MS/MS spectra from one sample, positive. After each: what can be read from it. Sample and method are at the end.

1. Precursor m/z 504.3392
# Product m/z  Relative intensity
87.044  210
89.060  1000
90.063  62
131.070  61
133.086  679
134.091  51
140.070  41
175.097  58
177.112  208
Tentatively CCOCCOCCOCCOCCOCCOCCOCCOCCOCCOCCO (C22H46O11, [M+NH4]+). Class: Organooxygen compounds. Estimated probability 0.62. Retention time: 2.6 min.
Chance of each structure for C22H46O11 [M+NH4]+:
CCOCCOCCOCCOCCOCCOCCOCCOCCOCCOCCO: 0.62
OCCOCCOCCOCCOCCCCOCCOCCOCCOCCOCCO: 0.03
something else: 0.35
Assigned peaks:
87.044 = C4H7O2+
89.060 = C4H9O2+
131.070 = C6H11O3+
133.086 = C6H13O3+
175.097 = C8H15O4+
177.112 = C8H17O4+

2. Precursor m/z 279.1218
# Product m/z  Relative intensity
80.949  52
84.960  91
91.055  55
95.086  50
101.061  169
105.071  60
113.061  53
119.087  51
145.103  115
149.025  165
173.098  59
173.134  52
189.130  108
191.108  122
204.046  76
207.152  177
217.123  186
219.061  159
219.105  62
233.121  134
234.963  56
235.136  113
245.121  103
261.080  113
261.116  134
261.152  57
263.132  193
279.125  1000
Ion formula C15H19O5+; adduct and structure open. A better scan would help confirm this. Retention time: 2.6 min.

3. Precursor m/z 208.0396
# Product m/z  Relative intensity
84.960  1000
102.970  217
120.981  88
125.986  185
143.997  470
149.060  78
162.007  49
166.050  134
Reads as calcium adduct ion (CaC7H10N3O2+). Estimated probability 0.80. Retention time: 2.6 min.

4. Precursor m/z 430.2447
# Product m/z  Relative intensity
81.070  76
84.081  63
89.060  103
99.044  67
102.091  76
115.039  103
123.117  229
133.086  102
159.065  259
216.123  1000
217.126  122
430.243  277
[M+H]+ of C21H35NO8, probably COC(=O)CCC(=O)OCCN1C(C)(C)CC(OC(=O)CCC(=O)OC)CC1(C)C. Estimated probability 0.78. Retention time: 2.6 min.
Chance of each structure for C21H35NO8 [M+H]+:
COC(=O)CCC(=O)OCCN1C(C)(C)CC(OC(=O)CCC(=O)OC)CC1(C)C: 0.78
something else: 0.22
Assigned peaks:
81.070 = C6H9+
84.081 = C5H10N+ tetrahydropyridinium (piperidine type)
89.060 = C4H9O2+
99.044 = C5H7O2+
102.091 = C5H12NO+
115.039 = C5H7O3+
123.117 = C9H15+
133.086 = C6H13O3+
159.065 = C7H11O4+
216.123 = C10H18NO4+
430.243 = C21H36NO8+ (precursor)

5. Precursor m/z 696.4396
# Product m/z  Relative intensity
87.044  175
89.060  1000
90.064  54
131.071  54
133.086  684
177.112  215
[M+NH4]+ of C30H62O16, probably HO-PEG15-OH, OCCOCCOCCOCCOCCOCCOCCOCCOCCOCCOCCOCCOCCOCCOCCO. Class: Organooxygen compounds. Estimated probability 0.89. Retention time: 2.6 min.
Chance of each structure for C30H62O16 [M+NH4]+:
HO-PEG15-OH, OCCOCCOCCOCCOCCOCCOCCOCCOCCOCCOCCOCCOCCOCCOCCO: 0.89
something else: 0.11
Assigned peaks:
87.044 = C4H7O2+
89.060 = C4H9O2+
133.086 = C6H13O3+
177.112 = C8H17O4+

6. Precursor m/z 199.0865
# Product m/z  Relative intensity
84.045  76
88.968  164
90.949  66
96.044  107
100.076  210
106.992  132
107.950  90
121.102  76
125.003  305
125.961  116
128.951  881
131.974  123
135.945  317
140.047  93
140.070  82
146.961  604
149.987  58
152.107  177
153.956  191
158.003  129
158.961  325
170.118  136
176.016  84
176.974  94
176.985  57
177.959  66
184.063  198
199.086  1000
Low-mass fragments fit 84.045 C4H6NO+. No confident formula. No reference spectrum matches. Retention time: 2.6 min.

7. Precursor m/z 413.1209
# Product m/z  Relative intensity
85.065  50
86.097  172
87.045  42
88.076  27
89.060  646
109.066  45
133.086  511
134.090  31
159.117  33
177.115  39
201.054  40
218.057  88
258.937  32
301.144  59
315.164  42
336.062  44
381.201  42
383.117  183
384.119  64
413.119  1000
Low-mass fragments fit 159.117 C12H15+, 109.066 C7H9O+, 89.060 C4H9O2+, 87.045 C4H7O2+, 86.097 C5H12N+, 85.065 C5H9O+. No confident formula. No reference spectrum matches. Retention time: 2.6 min.

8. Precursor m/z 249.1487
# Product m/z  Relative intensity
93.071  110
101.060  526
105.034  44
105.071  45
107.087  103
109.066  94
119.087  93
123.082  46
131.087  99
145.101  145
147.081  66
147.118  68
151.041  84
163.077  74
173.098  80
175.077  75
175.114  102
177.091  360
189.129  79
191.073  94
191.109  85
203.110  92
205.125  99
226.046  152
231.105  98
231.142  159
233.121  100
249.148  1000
Ion formula C15H21O3+; adduct and structure open. Retention time: 2.6 min.

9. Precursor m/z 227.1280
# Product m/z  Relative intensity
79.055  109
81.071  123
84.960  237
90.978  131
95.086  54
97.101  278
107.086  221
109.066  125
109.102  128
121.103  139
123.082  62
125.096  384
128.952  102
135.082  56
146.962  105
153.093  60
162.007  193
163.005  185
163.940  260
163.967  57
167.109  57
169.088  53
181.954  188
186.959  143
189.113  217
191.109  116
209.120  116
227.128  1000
Likely formula C12H18O4 ([M+H]+, ion C12H19O4+). Retention time: 2.6 min.

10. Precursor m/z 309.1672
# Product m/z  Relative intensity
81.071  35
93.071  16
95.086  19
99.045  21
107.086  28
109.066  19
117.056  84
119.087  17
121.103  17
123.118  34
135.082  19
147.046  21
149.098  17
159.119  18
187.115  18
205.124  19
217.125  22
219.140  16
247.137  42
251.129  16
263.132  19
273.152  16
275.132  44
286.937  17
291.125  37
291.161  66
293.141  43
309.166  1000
Low-mass fragments fit 107.086 C8H11+, 99.045 C5H7O2+, 95.086 C7H11+, 93.071 C7H9+, 81.071 C6H9+. No confident formula. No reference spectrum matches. Retention time: 2.6 min.

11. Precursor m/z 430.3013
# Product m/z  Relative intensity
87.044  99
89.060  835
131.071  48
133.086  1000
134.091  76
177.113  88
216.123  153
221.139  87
Best ion formula, uncertain: C19H44NO9+. Estimated probability 0.54. Retention time: 2.6 min.
Assigned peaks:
87.044 = C4H7O2+
89.060 = C4H9O2+
133.086 = C6H13O3+
216.123 = C10H18NO4+
221.139 = C10H21O5+

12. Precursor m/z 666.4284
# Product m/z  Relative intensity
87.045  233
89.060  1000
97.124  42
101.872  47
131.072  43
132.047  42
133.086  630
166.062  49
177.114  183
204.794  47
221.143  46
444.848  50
Likely formula C29H60O15 ([M+NH4]+, ion C29H64NO15+). Class: Organooxygen compounds. Estimated probability 0.82. Retention time: 2.7 min.
Chance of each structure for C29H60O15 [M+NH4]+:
COCCOCCOCCOCCOCCOCCOCCOCCOCCOCCOCCOCCOCCOCCO: 0.16
OCCOCCOCCOCCOCCOCCOCCCOCCOCCOCCOCCOCCOCCOCCO (in silico): 0.06
something else: 0.78
Assigned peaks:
87.045 = C4H7O2+
89.060 = C4H9O2+
133.086 = C6H13O3+
177.114 = C11H15NO+•

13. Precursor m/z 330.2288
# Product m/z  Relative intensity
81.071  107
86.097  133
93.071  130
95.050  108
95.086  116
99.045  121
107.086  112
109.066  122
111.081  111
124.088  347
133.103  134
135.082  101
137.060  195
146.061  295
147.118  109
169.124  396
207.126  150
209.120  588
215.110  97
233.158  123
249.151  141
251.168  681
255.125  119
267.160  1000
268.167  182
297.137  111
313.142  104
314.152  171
Best ion formula, uncertain: C17H32NO5+. Retention time: 2.7 min.

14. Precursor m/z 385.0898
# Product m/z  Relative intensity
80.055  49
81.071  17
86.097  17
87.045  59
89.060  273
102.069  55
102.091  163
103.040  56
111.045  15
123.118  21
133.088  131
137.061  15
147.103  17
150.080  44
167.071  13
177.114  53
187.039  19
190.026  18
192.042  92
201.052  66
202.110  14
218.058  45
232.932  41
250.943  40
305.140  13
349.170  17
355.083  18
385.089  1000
Likely formula C18H18O8 ([M+Na]+, ion C18H18NaO8+). This ion alone may not settle the call. Estimated probability 0.82. Retention time: 2.7 min.
Assigned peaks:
81.071 = C6H9+
87.045 = C4H7O2+
89.060 = C4H9O2+
103.040 = C4H7O3+
167.071 = C9H11O3+
187.039 = C11H7O3+
192.042 = C10H8O4+•
201.052 = C10H10NaO3+
218.058 = C12H10O4+•
385.089 = C18H18NaO8+ (precursor)

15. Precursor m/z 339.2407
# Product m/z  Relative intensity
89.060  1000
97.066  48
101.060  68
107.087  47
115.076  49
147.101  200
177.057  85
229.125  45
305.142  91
Low-mass fragments fit 101.060 C5H9O2+, 89.060 C4H9O2+. No confident formula. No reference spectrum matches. Retention time: 2.7 min.

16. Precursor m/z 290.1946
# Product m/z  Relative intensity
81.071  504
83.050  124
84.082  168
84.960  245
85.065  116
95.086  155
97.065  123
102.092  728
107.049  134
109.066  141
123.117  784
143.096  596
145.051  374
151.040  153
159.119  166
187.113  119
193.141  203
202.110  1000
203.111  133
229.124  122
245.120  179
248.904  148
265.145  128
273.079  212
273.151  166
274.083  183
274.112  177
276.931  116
Low-mass fragments fit 123.117 C9H15+, 102.092 C5H12NO+, 95.086 C7H11+, 85.065 C5H9O+, 83.050 C5H7O+, 81.071 C6H9+. No confident formula. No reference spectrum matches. Retention time: 2.7 min.

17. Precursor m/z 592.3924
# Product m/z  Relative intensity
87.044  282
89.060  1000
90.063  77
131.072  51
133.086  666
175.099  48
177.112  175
Likely formula C26H54O13 ([M+NH4]+, ion C26H58NO13+). Class: Organooxygen compounds. Estimated probability 0.76. Retention time: 2.7 min.
Chance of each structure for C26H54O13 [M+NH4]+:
CCOCCOCCOCCOCCOCCOCCOCCOCCOCCOCCOCCOCCO: 0.43
OCCOCCOCCOCCOCCOCCCCOCCOCCOCCOCCOCCOCCO: 0.05
something else: 0.52
Assigned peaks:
87.044 = C4H7O2+
89.060 = C4H9O2+
133.086 = C6H13O3+
177.112 = C8H17O4+

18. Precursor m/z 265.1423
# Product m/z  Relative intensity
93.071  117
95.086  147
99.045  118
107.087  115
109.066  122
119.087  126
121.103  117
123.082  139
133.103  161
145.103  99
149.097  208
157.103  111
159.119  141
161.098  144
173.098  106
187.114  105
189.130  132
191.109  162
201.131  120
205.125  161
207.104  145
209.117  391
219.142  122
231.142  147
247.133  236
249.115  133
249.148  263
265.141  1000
Low-mass fragments fit 149.097 C10H13O+, 95.086 C7H11+. No confident formula. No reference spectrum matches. Retention time: 2.7 min.

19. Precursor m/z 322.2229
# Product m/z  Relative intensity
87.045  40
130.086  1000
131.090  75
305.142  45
Best ion formula, uncertain: C15H32NO6+. This spectrum alone may not be enough to confirm it. Estimated probability 0.67. Retention time: 2.7 min.
Assigned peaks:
87.045 = C4H7O2+

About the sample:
Organism or sample type: Zea mays
Mass spectrometer: Q-Exactive
Preparation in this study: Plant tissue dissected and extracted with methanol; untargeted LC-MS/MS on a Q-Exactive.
Sample metadata: extract: methanol; material: corn plant tissue; treatment: untreated control
Dataset: Corn-Bacillus Interaction V
